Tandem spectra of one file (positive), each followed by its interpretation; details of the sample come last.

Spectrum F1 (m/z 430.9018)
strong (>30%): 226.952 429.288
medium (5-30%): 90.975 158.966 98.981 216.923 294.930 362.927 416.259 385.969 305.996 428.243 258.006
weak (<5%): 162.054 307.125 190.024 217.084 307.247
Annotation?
Reads as inorganic or metal-containing ion. Confidence 0.80. RT 628 s.

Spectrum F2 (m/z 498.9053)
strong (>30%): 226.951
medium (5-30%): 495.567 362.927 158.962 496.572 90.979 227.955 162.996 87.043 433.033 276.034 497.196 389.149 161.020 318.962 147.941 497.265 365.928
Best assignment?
Small ions: 87.043 C4H7O2+. RT 612 s.

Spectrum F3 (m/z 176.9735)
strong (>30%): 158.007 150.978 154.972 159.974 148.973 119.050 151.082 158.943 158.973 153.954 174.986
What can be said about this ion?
Reads as inorganic or metal-containing ion. Confidence 0.65. RT 101 s.

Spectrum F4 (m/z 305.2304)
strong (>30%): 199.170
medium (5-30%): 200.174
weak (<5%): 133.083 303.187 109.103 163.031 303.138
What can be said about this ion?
Tentative composition C16H33O5+. A better scan would help confirm this. Confidence 0.87. RT 338 s.
Candidates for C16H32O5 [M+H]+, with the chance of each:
  2-[2-(2-hydroxyethoxy)ethoxy]ethyl decanoate, CCCCCCCCCC(=O)OCCOCCOCCO, p=0.12
  something else, p=0.88
Peak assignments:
  199.170: C12H23O2+

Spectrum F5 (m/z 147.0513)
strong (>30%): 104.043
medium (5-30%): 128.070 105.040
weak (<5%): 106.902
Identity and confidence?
Likely formula C3H6N4O3 ([M+H]+, ion C3H7N4O3+). Some main peaks are unassigned, so the spectrum may be mixed. RT 527 s.

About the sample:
Organism: Homo sapiens
MS platform: maXis impact HD
Sample: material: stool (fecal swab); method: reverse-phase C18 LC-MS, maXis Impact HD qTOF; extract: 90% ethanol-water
Title: American Gut Phase 1 - Metabolomics
Repository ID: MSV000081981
